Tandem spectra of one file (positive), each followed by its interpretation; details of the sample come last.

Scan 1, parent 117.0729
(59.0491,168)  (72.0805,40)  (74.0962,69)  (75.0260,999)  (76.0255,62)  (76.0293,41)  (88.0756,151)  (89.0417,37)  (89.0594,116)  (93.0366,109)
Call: Neutral losses: C3H6 to 75.0260. Observed at 11.4 min.

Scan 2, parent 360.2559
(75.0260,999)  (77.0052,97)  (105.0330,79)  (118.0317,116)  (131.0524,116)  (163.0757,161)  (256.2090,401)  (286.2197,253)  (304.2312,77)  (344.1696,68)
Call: Best ion formula, uncertain: C19H38NO3S+. This ion alone may not settle the call. (p = 0.61). Observed at 11.4 min.
Peaks:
75.0260: C3H7S+
77.0052: C2H5OS+
105.0330: C7H5O+
118.0317: C4H8NOS+
131.0524: C6H11OS+
163.0757: C10H11O2+
256.2090: C15H30NS+
286.2197: C16H32NOS+ (C3H6O2 lost)
304.2312: C16H34NO2S+ (C3H4O lost)

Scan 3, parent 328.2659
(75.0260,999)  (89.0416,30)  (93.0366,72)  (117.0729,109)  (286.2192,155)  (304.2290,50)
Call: Tentative formulas, best first: C19H38NOS+, score 0.49. Neutral losses: C3H6 to 286.2192. Observed at 11.4 min.

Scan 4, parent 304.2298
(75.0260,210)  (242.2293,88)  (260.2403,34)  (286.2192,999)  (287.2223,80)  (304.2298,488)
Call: Tentative formulas, best first: C16H34NO2S+, score 0.42. Neutral losses: H2O to 286.2192. Observed at 11.4 min.

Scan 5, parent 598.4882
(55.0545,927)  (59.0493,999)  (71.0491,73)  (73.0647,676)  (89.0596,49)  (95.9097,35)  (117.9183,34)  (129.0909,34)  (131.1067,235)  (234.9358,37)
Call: Fragments with one fitting formula: 131.1067 C7H15O2+, 73.0647 C4H9O+, 71.0491 C4H7O+, 59.0493 C3H7O+, 55.0545 C4H7+. Observed at 11.4 min.

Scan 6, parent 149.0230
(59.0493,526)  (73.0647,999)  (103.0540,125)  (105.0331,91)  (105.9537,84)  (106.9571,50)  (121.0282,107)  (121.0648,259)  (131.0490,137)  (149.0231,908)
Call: Ion formula C8H5O3+; adduct and structure open. This scan alone may not settle the call. Some main peaks are unassigned, so the spectrum may be mixed. Observed at 11.4 min.

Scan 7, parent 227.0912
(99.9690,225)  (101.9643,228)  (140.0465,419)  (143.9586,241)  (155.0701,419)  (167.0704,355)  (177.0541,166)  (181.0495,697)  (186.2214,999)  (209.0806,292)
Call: C11H15O5+; most likely C11H14O5 as [M+H]+. No structure assigned. Class: Organooxygen compounds. (p = 0.99). Observed at 11.4 min.
Peaks:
140.0465: C7H8O3+•
155.0701: C8H11O3+ (C3H4O2 lost)
167.0704: C9H11O3+ (C2H4O2 lost)
177.0541: C10H9O3+ (CH6O2 lost)
181.0495: C9H9O4+ (C2H6O lost)
209.0806: C11H13O4+ (H2O lost)
Chance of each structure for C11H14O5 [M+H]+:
COc1cc(C(=O)CCO)cc(OC)c1O, p=0.34
3-hydroxy-1-(3-hydroxy-4,5-dimethoxyphenyl)propan-1-one, COc1cc(C(=O)CCO)cc(O)c1OC, p=0.07
something else, p=0.59

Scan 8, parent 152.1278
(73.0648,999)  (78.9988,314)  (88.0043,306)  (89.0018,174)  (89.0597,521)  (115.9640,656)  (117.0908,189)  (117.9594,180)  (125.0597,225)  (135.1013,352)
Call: Tentatively 2-(2-Ethoxyethoxy)ethanol, CCOCCOCCO (C6H14O3, [M+NH4]+). Some main peaks are unassigned, so the spectrum may be mixed. Observed at 11.4 min.

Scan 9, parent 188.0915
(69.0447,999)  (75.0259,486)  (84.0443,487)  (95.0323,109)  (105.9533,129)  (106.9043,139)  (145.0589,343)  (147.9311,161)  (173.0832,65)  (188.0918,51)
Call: Fragments with one fitting formula: 84.0443 C4H6NO+, 69.0447 C3H5N2+. Commonly read as 84.0443 (glutamate or glutamine fragment), though other structures fit. Observed at 11.5 min.

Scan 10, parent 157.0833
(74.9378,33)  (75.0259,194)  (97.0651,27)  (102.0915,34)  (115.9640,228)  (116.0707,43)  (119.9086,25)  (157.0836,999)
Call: Fragments with one fitting formula: 116.0707 C5H10NO2+. Observed at 11.5 min.

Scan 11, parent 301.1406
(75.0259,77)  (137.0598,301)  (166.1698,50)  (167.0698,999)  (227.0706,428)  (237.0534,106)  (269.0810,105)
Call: Best ion formula, uncertain: C16H22NaO4+. (p = 0.68). Observed at 11.5 min.
Peaks:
137.0598: C8H9O2+
167.0698: C9H11O3+

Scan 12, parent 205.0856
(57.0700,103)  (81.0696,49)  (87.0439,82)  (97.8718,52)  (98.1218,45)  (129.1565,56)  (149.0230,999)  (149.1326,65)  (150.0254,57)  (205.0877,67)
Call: Tentatively Monobutyl phthalate, CCCCOC(=O)c1ccccc1C(=O)O (C12H14O4, [M+H-H2O]+). (p = 0.65). Observed at 11.5 min.
Peaks:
57.0700: C4H9+
81.0696: C6H9+
87.0439: C4H7O2+
149.0230: C8H5O3+ (C4H8 lost)
205.0877: precursor
Chance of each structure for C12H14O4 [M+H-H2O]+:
Monobutyl phthalate, CCCCOC(=O)c1ccccc1C(=O)O, p=0.65
something else, p=0.35

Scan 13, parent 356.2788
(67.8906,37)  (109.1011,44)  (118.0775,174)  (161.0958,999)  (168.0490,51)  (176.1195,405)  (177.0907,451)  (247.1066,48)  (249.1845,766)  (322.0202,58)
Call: Tentatively 1,4-bis(2-tert-butylperoxypropan-2-yl)benzene, CC(C)(C)OOC(C)(C)c1ccc(C(C)(C)OOC(C)(C)C)cc1 (C20H34O4, [M+NH4]+). (p = 0.56). Observed at 11.5 min.
Peaks:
109.1011: C8H13+
118.0775: C9H10+•
161.0958: C11H13O+
176.1195: C12H16O+•
177.0907: C11H13O2+
Chance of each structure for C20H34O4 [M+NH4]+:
1,4-bis(2-tert-butylperoxypropan-2-yl)benzene, CC(C)(C)OOC(C)(C)c1ccc(C(C)(C)OOC(C)(C)C)cc1, p=0.56
something else, p=0.44

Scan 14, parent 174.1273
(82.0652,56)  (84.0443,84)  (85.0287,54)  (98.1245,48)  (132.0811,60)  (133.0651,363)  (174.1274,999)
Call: Best ion formula, uncertain: C12H16N+. Observed at 11.5 min.

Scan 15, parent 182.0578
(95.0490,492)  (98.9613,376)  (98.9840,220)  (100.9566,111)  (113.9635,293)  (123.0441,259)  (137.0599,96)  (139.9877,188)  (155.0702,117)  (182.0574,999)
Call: Reads as inorganic or metal-containing ion. This scan alone may not settle the call. (p = 0.78). Observed at 11.5 min.

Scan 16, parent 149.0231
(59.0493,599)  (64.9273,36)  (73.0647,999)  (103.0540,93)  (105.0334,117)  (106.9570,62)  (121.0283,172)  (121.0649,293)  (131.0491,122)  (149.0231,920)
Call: Ion formula C8H5O3+; adduct and structure open. This scan alone may not settle the call. Some main peaks are unassigned, so the spectrum may be mixed. Observed at 11.6 min.

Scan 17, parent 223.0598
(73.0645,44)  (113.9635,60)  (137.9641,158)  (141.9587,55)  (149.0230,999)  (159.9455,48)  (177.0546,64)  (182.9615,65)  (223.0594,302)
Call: C11H11O5+; most likely C11H10O5 as [M+H]+. No structure assigned. This scan alone may not settle the call. (p = 0.91). Observed at 11.6 min.
Peaks:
149.0230: C8H5O3+ (C3H6O2 lost)
177.0546: C10H9O3+ (CH2O2 lost)
223.0594: precursor

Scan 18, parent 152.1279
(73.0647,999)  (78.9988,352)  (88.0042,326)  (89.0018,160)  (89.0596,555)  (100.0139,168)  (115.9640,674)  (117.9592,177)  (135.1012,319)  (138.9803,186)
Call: Tentatively 2-(2-Ethoxyethoxy)ethanol, CCOCCOCCO (C6H14O3, [M+NH4]+). Some main peaks are unassigned, so the spectrum may be mixed. Observed at 11.6 min.

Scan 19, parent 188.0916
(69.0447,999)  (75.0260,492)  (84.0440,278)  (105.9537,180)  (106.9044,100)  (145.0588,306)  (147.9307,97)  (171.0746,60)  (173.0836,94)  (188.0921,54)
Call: Fragments with one fitting formula: 84.0440 C4H6NO+, 69.0447 C3H5N2+. Commonly read as 84.0440 (glutamate or glutamine fragment), though other structures fit. Observed at 11.6 min.

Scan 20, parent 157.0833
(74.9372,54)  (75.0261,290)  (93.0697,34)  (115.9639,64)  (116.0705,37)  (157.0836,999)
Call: Best ion formula, uncertain: C6H14NaO3+. This ion alone may not settle the call. Observed at 11.7 min.

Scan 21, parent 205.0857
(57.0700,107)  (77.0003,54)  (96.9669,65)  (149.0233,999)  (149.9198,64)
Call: Ion formula C12H13O3+; adduct and structure open. (p = 1.00). Observed at 11.7 min.
Peaks:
57.0700: C4H9+
149.0233: C8H5O3+ (C4H8 lost)
Chance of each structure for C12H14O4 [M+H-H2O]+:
Diethyl phthalate, CCOC(=O)c1ccccc1C(=O)OCC, p=0.30
Monobutyl phthalate, CCCCOC(=O)c1ccccc1C(=O)O, p=0.09
something else, p=0.61

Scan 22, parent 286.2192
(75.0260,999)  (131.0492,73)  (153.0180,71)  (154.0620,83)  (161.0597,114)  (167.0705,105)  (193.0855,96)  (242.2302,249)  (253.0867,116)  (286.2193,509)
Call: Tentative formulas, best first: C16H32NOS+, score 0.33. Neutral losses: CO2 to 242.2302. Observed at 11.7 min.

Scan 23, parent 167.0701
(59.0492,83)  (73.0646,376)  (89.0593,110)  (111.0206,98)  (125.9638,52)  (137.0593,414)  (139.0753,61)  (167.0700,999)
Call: Ion formula C9H11O3+; adduct and structure open. Observed at 11.7 min.

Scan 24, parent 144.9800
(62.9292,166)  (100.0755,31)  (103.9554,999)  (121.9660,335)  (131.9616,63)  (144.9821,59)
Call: Reads as inorganic or metal-containing ion. (p = 0.80). Observed at 11.7 min.

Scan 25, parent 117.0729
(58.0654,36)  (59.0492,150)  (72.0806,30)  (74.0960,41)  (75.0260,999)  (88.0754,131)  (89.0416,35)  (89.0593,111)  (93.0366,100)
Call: Neutral losses: C3H6 to 75.0260. Observed at 11.7 min.

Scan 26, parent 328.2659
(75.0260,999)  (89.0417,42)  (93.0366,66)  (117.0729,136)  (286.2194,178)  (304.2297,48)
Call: Tentative formulas, best first: C19H38NOS+, score 0.10. Neutral losses: C3H6 to 286.2194. Observed at 11.7 min.

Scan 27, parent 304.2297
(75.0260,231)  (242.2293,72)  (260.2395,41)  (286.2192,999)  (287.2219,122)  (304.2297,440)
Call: Tentative formulas, best first: C16H34NO2S+, score 0.75. Top candidate: [M+H]+ of C16H33NO2S. Under C16H34NO2S+: fragments: 286.2192 C16H32NOS+, 260.2395 C15H34NS+, 75.0260 C3H7S+. Neutral losses: H2O to 286.2192. Observed at 11.7 min.

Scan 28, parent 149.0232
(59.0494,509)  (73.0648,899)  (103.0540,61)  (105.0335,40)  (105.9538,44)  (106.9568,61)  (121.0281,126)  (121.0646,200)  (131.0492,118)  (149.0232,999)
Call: Ion formula C8H5O3+; adduct and structure open. This scan alone may not settle the call. Observed at 11.8 min.

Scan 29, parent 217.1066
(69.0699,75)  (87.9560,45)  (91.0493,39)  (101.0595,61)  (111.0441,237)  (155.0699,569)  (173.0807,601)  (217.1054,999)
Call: Tentatively Lactone G (AA-DEG), O=C1CCCCC(=O)OCCOCCO1 (C10H16O5, [M+H]+). (p = 0.66). Observed at 11.8 min.
Peaks:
69.0699: C5H9+
101.0595: C5H9O2+
111.0441: C6H7O2+
155.0699: C8H11O3+ (C2H6O2 lost)
173.0807: C8H13O4+ (C2H4O lost)
217.1054: precursor
Chance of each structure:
Lactone G (AA-DEG), O=C1CCCCC(=O)OCCOCCO1 as [M+H]+, p=0.66
bis(2-hydroxyethyl) hexanedioate, O=C(CCCCC(=O)OCCO)OCCO as [M+H-H2O]+, p=0.07
6-[2-(2-hydroxyethoxy)ethoxy]-6-oxohexanoic acid, O=C(O)CCCCC(=O)OCCOCCO as [M+H-H2O]+, p=0.06
something else, p=0.21

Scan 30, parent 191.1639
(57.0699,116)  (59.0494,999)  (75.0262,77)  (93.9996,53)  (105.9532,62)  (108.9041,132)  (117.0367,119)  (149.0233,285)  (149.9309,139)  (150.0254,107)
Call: C10H23O3+; most likely C10H22O3 as [M+H]+. No structure assigned. Class: Organooxygen compounds. This scan alone may not settle the call. (p = 0.76). Observed at 11.8 min.
Peaks:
57.0699: C4H9+
59.0494: C3H7O+
Chance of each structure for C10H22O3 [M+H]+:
1-(1-butoxypropan-2-yloxy)propan-2-ol, CCCCOCC(C)OCC(C)O, p=0.17
2-(2-butoxypropoxy)propan-1-ol, CCCCOC(C)COC(C)CO, p=0.03
something else, p=0.80

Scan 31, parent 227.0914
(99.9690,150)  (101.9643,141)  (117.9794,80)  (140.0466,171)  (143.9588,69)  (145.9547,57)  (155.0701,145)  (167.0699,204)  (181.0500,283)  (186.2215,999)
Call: C11H15O5+; most likely C11H14O5 as [M+H]+. No structure assigned. Some main peaks are unassigned, so the spectrum may be mixed. Observed at 11.8 min.

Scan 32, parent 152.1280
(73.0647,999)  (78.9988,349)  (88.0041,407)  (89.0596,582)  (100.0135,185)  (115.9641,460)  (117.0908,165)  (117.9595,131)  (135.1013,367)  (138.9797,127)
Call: Tentatively 2-(2-Ethoxyethoxy)ethanol, CCOCCOCCO (C6H14O3, [M+NH4]+). Class: Organooxygen compounds. (p = 0.58). Observed at 11.8 min.
Peaks:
73.0647: C4H9O+ (C2H9NO2 lost)
89.0596: C4H9O2+ (C2H9NO lost)
117.0908: C6H13O2+ (H2O + NH3 lost)
135.1013: C6H15O3+ (NH3 lost)
Chance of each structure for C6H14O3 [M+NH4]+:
2-(2-Ethoxyethoxy)ethanol, CCOCCOCCO, p=0.58
something else, p=0.42

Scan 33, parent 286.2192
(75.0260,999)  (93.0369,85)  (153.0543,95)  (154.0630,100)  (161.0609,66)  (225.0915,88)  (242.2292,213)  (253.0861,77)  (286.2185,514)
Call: Tentative formulas, best first: C16H32NOS+, score 0.41. Neutral losses: CO2 to 242.2292. Observed at 11.9 min.

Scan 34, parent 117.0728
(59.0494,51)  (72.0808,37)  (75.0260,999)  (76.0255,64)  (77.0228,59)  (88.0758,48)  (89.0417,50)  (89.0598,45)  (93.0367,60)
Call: Tentative formulas, best first: C6H13S+, score 0.12. Neutral losses: C3H6 to 75.0260. Observed at 11.9 min.

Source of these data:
The study covers: Bacteria, Fungi
Mass spectrometer: Q Exactive Plus
Preparation in this study: Wood shavings (20 mg) extracted in 50/50 methanol/water overnight; swabs extracted in ethanol; dried and reconstituted in 5% acetonitrile/water with 0.1% formic acid; reverse phase LC-MS/MS on Q Exactive Plus.
Material: wood shavings extract
Method: reverse phase LC-MS/MS, Q Exactive Plus
Study: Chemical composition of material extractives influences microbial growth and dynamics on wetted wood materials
Keywords: metabolomics, built environment, wood
